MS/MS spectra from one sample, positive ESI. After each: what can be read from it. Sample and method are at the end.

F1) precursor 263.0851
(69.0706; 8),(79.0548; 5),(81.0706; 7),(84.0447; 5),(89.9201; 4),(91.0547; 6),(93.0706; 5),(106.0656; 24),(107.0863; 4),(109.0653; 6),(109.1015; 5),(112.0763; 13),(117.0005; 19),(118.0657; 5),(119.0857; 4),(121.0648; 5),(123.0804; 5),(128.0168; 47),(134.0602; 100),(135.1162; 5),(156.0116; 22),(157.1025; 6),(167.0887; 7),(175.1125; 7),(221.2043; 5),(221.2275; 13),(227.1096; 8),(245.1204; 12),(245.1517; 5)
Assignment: Tentative composition C13H15N2O2S+. Estimated probability 0.62. RT = 4.6 min.
Peaks:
- 69.0706: C5H9+
- 79.0548: C6H7+
- 81.0706: C6H9+
- 84.0447: C4H6NO+
- 91.0547: C7H7+
- 93.0706: C7H9+
- 106.0656: C7H8N+
- 107.0863: C8H11+
- 109.0653: C7H9O+
- 112.0763: C6H10NO+
- 117.0005: C4H5O2S+
- 118.0657: C8H8N+
- 119.0857: C9H11+
- 121.0648: C8H9O+
- 123.0804: C8H11O+
- 128.0168: C5H6NOS+
- 134.0602: C8H8NO+
- 156.0116: C6H6NO2S+
- 157.1025: C12H13+
- 167.0887: C10H15S+ (C3N2O2 lost)
- 175.1125: C12H15O+ (CN2OS lost)

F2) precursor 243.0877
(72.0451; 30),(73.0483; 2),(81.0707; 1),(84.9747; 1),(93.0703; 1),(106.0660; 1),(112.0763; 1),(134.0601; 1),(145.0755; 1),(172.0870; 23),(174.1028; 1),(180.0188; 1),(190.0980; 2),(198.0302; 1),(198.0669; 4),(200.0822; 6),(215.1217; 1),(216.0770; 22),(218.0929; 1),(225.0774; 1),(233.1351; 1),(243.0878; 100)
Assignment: Likely lumichrome, Cc1cc2nc3[nH]c(=O)[nH]c(=O)c3nc2cc1C (C12H10N4O2, [M+H]+). Likely class: Pteridines and derivatives. Estimated probability 0.90. RT = 4.6 min.
Possible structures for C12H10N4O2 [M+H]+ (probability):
- lumichrome, Cc1cc2nc3[nH]c(=O)[nH]c(=O)c3nc2cc1C 90%
- something else 10%
Peaks:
- 72.0451: C3H6NO+
- 134.0601: C8H8NO+
- 172.0870: C10H10N3+ (C2HNO2 lost)
- 198.0669: C11H8N3O+ (CH3NO lost)
- 200.0822: C11H10N3O+ (HNCO lost)
- 216.0770: C11H10N3O2+ (HCN lost)
- 243.0878: precursor

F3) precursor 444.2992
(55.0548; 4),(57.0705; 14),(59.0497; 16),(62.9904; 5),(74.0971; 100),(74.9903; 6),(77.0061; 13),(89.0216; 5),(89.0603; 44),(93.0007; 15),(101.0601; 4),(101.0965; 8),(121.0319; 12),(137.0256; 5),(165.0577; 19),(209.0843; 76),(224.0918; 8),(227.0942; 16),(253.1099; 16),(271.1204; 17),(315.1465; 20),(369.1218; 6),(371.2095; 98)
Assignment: Small ions: 101.0965 C6H13O+, 89.0603 C4H9O2+, 74.0971 C4H12N+, 59.0497 C3H7O+, 57.0705 C4H9+. RT = 4.6 min

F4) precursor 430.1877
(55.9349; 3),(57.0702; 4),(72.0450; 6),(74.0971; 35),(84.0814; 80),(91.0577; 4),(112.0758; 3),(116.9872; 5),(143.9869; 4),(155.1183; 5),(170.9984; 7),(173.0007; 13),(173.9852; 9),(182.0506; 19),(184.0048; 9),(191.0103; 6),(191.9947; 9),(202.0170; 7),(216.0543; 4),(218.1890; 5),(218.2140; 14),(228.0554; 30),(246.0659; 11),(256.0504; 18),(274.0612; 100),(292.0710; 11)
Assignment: Small ions: 155.1183 C8H15N2O+, 84.0814 C5H10N+, 74.0971 C4H12N+, 72.0450 C3H6NO+. RT = 4.6 min

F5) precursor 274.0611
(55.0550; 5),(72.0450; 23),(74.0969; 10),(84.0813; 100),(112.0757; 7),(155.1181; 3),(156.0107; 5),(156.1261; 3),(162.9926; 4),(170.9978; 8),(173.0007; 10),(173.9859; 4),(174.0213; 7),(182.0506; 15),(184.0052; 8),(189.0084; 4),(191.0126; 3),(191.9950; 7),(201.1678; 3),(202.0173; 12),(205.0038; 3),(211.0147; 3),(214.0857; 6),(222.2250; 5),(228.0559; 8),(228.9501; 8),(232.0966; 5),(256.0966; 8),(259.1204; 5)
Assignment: Small ions: 84.0813 C5H10N+, 74.0969 C4H12N+, 72.0450 C3H6NO+. RT = 4.6 min

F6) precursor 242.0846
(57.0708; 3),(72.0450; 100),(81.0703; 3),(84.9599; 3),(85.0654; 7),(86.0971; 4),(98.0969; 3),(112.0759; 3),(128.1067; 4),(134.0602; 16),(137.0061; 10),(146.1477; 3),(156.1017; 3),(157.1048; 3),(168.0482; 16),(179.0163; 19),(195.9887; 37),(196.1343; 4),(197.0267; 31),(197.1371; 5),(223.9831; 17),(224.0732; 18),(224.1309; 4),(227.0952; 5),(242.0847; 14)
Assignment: Tentative composition C11H16NO3S+. Estimated probability 0.56. RT = 4.6 min.
Peaks:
- 72.0450: C3H6NO+
- 85.0654: C5H9O+
- 128.1067: C7H14NO+
- 134.0602: C8H8NO+
- 137.0061: C7H5OS+
- 168.0482: C8H10NOS+ (C3H6O2 lost)
- 179.0163: C9H7O2S+ (C2H9NO lost)
- 197.0267: C9H9O3S+ (C2H7N lost)
- 242.0847: precursor

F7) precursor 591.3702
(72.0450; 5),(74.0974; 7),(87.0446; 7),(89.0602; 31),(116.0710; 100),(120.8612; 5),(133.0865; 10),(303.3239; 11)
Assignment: Tentative composition C25H55N2O13+. Estimated probability 0.55. RT = 4.6 min.
Possible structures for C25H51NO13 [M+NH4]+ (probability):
- NC(=O)CCOCCOCCOCCOCCOCCOCCOCCOCCOCCOCCOCCO 39%
- something else 61%
Peaks:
- 72.0450: C3H6NO+
- 74.0974: C4H12N+
- 87.0446: C4H7O2+
- 89.0602: C4H9O2+
- 116.0710: C5H10NO2+
- 133.0865: C6H13O3+

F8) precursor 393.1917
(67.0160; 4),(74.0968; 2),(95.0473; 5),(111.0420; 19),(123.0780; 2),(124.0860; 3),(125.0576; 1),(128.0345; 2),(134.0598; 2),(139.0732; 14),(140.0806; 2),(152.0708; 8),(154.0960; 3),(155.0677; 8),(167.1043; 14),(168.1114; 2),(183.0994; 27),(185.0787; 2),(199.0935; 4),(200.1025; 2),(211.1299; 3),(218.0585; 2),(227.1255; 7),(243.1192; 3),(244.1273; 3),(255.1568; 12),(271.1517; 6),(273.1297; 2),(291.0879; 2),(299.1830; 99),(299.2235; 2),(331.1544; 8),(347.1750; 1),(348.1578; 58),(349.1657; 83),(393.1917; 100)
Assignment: Likely formula C16H34O7S ([M+Na]+, ion C16H34NaO7S+). Another ion of the same compound would help confirm this. Estimated probability 0.84. RT = 4.6 min.
Peaks:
- 95.0473: C4H8NaO+
- 111.0420: C4H8NaO2+
- 139.0732: C6H12NaO2+
- 155.0677: C6H12NaO3+
- 167.1043: C8H16NaO2+
- 183.0994: C8H16NaO3+
- 227.1255: C10H20NaO4+
- 255.1568: C12H24NaO4+
- 271.1517: C12H24NaO5+
- 299.1830: C14H28NaO5+ (C2H6O2S lost)
- 349.1657: C14H30NaO6S+ (C2H4O lost)
- 393.1917: precursor

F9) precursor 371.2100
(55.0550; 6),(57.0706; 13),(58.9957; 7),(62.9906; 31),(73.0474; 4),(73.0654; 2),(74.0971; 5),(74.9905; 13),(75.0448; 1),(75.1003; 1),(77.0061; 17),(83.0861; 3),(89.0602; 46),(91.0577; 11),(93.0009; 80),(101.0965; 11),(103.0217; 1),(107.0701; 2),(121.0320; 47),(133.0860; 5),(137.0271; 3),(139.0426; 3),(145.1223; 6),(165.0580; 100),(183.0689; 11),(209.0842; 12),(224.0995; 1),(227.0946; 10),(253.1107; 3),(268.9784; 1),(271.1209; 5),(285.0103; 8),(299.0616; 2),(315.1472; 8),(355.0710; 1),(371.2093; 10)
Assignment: Likely formula C16H34O7S ([M+H]+, ion C16H35O7S+). Estimated probability 0.89. RT = 4.7 min.
Possible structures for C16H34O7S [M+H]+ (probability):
- CCCCOCCOCCOCCOCCOCCS(=O)(=O)CC (in silico) 19%
- something else 81%
Peaks:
- 55.0550: C4H7+
- 57.0706: C4H9+
- 58.9957: C2H3S+
- 62.9906: CH3OS+
- 74.9905: C2H3OS+
- 77.0061: C2H5OS+
- 89.0602: C4H9O2+
- 91.0577: C4H11S+
- 93.0009: C2H5O2S+
- 101.0965: C6H13O+
- 121.0320: C4H9O2S+
- 133.0860: C6H13O3+
- 145.1223: C8H17O2+
- 165.0580: C6H13O3S+
- 183.0689: C6H15O4S+
- 209.0842: C8H17O4S+
- 227.0946: C8H19O5S+
- 271.1209: C10H23O6S+
- 315.1472: C12H27O7S+ (C4H8 lost)
- 371.2093: precursor

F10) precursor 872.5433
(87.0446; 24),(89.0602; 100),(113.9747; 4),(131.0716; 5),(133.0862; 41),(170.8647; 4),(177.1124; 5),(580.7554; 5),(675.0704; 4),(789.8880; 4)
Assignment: Likely OCCOCCOCCOCCOCCOCCOCCOCCOCCOCCOCCOCCOCCOCCOCCOCCOCCOCCOCCO (C38H78O20, [M+NH4]+). Likely class: Organooxygen compounds. Estimated probability 0.73. RT = 4.7 min.
Possible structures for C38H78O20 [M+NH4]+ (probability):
- OCCOCCOCCOCCOCCOCCOCCOCCOCCOCCOCCOCCOCCOCCOCCOCCOCCOCCOCCO 73%
- something else 27%
Peaks:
- 87.0446: C4H7O2+
- 89.0602: C4H9O2+ (*CCOCCO)
- 131.0716: C6H11O3+
- 133.0862: C6H13O3+ (*CCOCCOCCO)
- 177.1124: C8H17O4+ (*CCOCCOCCOCCO)

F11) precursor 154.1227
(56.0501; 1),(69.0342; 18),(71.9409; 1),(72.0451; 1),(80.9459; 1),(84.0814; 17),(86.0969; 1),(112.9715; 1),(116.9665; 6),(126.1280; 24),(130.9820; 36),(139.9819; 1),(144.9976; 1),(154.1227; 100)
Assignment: Likely formula C9H15NO ([M+H]+, ion C9H16NO+). Estimated probability 0.89. RT = 4.7 min.
Possible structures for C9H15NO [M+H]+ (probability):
- N-[1-(1-cyclopropylethyl)cyclopropyl]formamide, CC(C1CC1)C1(NC=O)CC1 12%
- 2-methyl-N-(3-methylbut-2-en-2-yl)prop-2-enamide, C=C(C)C(=O)NC(C)=C(C)C 3%
- something else 85%
Peaks:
- 69.0342: C4H5O+ (C5H11N lost)
- 84.0814: C5H10N+ (C4H6O lost)
- 126.1280: C8H16N+ (CO lost)
- 154.1227: precursor

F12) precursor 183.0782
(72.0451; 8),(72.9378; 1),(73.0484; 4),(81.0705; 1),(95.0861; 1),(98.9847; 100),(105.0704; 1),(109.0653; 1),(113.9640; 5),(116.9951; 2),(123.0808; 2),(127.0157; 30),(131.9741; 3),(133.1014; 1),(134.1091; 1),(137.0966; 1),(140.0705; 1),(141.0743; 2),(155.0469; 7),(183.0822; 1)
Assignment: Triethyl phosphate, CCOP(=O)(OCC)OCC; C6H15O4P, [M+H]+. No standard was run. Likely class: Organic phosphoric acids and derivatives. A better scan would help confirm this. Estimated probability 0.91. RT = 4.7 min.
Possible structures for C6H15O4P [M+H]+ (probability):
- Triethyl phosphate, CCOP(=O)(OCC)OCC 91%
- something else 9%
Peaks:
- 98.9847: H4O4P+ (C6H12 lost)
- 127.0157: C2H8O4P+ (C4H8 lost)
- 155.0469: C4H12O4P+ (C2H4 lost)

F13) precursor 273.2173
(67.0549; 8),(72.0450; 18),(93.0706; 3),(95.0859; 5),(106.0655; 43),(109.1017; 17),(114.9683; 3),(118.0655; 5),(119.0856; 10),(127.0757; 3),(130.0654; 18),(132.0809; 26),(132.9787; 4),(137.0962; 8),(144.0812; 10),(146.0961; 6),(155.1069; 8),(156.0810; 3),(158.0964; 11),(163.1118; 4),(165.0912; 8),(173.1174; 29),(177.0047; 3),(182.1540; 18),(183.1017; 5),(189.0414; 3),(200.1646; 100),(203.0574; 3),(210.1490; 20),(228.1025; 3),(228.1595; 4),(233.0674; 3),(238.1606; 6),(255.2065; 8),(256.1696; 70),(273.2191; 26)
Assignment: Neutral losses: C3H9NO2 to 182.1540. Small ions: 173.1174 C9H17O3+, 155.1069 C9H15O2+, 137.0962 C9H13O+, 109.1017 C8H13+, 72.0450 C3H6NO+, 67.0549 C5H7+. RT = 4.7 min

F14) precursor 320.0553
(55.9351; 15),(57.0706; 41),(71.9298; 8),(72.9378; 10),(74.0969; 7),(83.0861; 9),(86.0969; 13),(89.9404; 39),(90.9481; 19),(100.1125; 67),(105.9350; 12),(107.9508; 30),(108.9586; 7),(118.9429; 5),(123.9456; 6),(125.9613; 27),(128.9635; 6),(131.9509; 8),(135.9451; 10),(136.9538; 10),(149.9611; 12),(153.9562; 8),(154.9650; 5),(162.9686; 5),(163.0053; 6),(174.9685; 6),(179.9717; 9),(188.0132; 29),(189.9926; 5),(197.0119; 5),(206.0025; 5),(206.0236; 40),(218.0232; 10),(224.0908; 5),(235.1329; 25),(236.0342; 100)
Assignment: Neutral losses: C5H8O4 to 188.0132. Small ions: 100.1125 C6H14N+, 86.0969 C5H12N+, 83.0861 C6H11+, 74.0969 C4H12N+. RT = 4.7 min

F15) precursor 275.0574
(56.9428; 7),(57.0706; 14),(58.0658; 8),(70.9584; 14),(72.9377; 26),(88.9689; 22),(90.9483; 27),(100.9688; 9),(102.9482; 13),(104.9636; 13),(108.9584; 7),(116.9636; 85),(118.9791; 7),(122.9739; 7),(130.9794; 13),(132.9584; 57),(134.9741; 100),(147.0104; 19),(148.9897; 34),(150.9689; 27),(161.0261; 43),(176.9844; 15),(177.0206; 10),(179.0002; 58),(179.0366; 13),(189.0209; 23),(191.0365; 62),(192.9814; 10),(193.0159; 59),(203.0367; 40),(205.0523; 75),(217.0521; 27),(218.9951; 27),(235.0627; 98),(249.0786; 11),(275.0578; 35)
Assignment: Likely iron adduct ion: FeC10H19O5+. Estimated probability 0.92. RT = 4.7 min

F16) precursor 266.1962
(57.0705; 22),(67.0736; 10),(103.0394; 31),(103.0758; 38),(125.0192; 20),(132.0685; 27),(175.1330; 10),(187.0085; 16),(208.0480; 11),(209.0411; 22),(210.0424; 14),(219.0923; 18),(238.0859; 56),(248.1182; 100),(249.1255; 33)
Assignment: Small ions: 103.0758 C5H11O2+, 57.0705 C4H9+. RT = 4.7 min

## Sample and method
MS platform: Q Exactive HF
Preparation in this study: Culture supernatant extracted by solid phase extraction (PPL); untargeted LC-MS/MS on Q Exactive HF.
Study design: Exo-metabolomics of culture supernatant from iron oxidizing bacteria, compared with medium blanks. Supernatants were solid phase extracted and analysed by untargeted LC-MS/MS.
Extract: solid phase extraction (PPL)
Material: culture supernatant
Dataset: Iron Oxidizing Bacteria Exo-Metabolomics
Accession: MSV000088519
